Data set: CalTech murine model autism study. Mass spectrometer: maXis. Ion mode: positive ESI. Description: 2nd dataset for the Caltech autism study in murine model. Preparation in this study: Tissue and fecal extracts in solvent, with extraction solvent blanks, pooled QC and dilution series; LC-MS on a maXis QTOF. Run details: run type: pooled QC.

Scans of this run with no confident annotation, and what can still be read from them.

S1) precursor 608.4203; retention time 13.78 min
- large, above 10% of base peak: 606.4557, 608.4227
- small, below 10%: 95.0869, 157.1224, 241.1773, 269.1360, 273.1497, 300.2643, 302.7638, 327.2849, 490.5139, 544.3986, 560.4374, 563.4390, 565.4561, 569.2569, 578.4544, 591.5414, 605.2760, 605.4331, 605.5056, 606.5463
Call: Small ions: 157.1224 C9H17O2+.

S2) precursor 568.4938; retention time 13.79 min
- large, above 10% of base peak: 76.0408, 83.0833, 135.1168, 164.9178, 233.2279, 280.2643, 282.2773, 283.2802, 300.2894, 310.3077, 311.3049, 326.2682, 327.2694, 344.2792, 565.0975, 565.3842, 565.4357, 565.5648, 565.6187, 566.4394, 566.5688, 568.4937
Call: Composition C34H66NO5+; not identified further. A better scan would help confirm this.

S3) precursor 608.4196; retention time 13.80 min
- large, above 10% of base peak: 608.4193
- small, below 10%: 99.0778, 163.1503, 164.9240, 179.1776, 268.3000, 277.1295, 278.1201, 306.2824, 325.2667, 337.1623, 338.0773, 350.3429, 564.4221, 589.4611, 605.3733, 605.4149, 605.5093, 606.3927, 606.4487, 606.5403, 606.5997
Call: Best ion formula, uncertain: C36H60NNaO3P+. Another ion of the same compound would help confirm this.

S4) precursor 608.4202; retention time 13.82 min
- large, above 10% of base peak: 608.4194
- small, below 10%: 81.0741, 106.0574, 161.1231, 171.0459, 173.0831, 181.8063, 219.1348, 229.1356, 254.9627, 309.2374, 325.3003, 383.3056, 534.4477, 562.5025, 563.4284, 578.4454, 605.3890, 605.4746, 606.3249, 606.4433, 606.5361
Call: Best ion formula, uncertain: C36H60NNaO3P+. Another ion of the same compound would help confirm this.

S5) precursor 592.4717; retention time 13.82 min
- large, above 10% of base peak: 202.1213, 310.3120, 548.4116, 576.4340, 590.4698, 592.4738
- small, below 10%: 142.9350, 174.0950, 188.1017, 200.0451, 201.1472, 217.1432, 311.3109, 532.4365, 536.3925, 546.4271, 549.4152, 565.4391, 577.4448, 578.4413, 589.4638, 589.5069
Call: Precursor loses C2H6O to 546.4271.

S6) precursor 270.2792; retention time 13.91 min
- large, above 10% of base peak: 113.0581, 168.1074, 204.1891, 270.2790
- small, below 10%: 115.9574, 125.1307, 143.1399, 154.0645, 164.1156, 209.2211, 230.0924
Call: Best ion formula, uncertain: C17H36NO+. A better scan would help confirm this.

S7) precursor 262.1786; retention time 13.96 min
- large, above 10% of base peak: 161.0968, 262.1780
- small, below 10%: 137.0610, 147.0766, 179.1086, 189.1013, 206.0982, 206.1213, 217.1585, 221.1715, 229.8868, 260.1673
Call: Best ion formula, uncertain: C16H24NO2+. A better scan would help confirm this.

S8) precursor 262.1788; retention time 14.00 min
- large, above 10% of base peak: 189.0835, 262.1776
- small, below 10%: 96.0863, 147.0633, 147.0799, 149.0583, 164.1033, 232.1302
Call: Best ion formula, uncertain: C16H24NO2+. A better scan would help confirm this.

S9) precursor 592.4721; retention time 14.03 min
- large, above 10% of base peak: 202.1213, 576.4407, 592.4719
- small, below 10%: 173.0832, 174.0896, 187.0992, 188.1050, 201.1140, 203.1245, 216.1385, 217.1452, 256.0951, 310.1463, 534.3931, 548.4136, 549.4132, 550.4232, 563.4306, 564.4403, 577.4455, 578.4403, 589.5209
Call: Candidate ion formulas, none certain: C39H62NO3+ (score 0.51, explains 65%). Assuming C39H62NO3+: peaks explained: 576.4407 C38H58NO3+, 564.4403 C37H58NO3+, 550.4232 C36H56NO3+, 534.3931 C35H52NO3+, 256.0951 C15H14NO3+, 202.1213 C13H16NO+, 174.0896 C11H12NO+. Precursor loses C2H4 to 564.4403.

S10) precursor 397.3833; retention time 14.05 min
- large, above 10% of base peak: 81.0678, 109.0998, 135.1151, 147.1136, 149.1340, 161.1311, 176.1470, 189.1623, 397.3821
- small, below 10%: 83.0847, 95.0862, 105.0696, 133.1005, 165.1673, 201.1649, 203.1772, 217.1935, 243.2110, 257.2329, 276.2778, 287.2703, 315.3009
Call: Composition C29H49+; not identified further. A better scan would help confirm this.

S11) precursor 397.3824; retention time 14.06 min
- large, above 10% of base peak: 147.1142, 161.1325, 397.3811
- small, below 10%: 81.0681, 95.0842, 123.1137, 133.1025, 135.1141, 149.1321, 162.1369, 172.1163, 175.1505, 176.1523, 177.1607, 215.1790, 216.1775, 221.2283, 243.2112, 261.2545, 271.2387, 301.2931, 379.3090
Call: Composition C29H49+; not identified further.

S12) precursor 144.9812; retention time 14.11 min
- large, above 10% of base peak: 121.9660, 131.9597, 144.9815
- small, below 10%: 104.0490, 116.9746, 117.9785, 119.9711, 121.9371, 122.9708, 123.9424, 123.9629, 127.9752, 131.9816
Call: Likely inorganic or metal-containing ion.

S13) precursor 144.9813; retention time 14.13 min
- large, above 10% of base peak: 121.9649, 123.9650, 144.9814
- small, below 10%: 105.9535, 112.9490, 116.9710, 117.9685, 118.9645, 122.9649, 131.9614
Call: Likely inorganic or metal-containing ion.

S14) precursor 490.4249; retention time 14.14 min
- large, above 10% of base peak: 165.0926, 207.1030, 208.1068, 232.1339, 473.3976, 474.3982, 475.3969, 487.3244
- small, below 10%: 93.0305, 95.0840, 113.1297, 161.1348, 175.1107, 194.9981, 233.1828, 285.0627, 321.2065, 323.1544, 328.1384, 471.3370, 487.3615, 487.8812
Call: Tentatively alpha-TOCHOPHERYL ACETATE, CC(=O)Oc1c(C)c(C)c2c(c1C)CCC(C)(CCCC(C)CCCC(C)CCCC(C)C)O2 or a related isomer (C31H52O3, [M+NH4]+).

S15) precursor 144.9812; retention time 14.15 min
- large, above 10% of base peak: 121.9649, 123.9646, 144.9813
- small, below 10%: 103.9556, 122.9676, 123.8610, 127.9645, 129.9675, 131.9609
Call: Likely inorganic or metal-containing ion.

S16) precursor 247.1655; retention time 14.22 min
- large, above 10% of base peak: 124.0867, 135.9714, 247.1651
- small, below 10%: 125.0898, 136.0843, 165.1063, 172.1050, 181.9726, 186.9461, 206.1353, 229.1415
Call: Composition C12H19N6+; not identified further. A better scan would help confirm this.
Annotated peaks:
m/z 124.0867 C6H10N3+ (loss of C6H9N3)
m/z 247.1651 precursor

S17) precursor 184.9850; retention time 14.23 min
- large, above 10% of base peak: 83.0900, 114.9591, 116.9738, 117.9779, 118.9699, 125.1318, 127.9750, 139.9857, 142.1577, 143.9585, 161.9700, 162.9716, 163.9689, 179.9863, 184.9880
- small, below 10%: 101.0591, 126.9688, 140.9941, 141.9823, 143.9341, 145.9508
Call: Likely inorganic or metal-containing ion.

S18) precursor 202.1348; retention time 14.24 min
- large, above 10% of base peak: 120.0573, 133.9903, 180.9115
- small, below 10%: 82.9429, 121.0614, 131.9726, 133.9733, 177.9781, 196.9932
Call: Best ion formula, uncertain: C11H21ClN+. A better scan would help confirm this.
Annotated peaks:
m/z 120.0573 C5H11ClN+ (loss of C6H10)

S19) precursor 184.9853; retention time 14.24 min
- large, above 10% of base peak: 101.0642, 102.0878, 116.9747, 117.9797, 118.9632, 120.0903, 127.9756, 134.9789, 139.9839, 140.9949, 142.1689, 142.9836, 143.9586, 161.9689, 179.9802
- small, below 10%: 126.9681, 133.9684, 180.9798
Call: Likely inorganic or metal-containing ion.

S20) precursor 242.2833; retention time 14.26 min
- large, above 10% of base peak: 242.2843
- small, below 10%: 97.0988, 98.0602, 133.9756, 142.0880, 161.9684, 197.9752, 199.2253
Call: Best ion formula, uncertain: C16H36N+.

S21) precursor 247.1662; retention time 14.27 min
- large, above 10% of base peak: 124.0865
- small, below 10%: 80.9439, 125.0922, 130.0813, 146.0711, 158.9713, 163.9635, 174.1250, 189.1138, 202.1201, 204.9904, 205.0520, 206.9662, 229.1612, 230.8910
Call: Composition C12H19N6+; not identified further. A better scan would help confirm this.
Annotated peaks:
m/z 124.0865 C6H10N3+ (loss of C6H9N3)

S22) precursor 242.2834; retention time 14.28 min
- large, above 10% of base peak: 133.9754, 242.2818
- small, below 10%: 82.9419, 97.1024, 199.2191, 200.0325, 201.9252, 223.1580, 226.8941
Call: Composition C16H36N+; not identified further.
